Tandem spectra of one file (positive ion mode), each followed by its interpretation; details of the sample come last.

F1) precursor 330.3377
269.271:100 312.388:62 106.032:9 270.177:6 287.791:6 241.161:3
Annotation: Ion formula probably C20H44NO2+. Observed at 9.7 min.

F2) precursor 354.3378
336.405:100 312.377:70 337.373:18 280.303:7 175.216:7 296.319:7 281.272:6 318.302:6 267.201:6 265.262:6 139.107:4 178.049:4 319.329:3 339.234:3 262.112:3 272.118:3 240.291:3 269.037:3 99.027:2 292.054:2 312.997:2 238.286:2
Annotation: Ion formula probably C22H44NO2+. Much of the strong signal is not assigned to this ion. Observed at 9.7 min.

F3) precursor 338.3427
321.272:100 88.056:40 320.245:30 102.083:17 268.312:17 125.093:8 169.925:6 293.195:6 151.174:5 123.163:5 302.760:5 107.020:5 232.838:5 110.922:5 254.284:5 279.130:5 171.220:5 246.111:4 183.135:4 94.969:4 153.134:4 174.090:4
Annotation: Ion formula probably C22H44NO+. A better scan would help confirm this. Much of the strong signal is not assigned to this ion. Observed at 9.8 min.

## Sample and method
Organism: Homo sapiens
Instrument: LTQ Orbitrap Velos
Time: 48 h
Treatment: viral protein orf9b plasmid
Strain: HEK293T
Material: cells
Project: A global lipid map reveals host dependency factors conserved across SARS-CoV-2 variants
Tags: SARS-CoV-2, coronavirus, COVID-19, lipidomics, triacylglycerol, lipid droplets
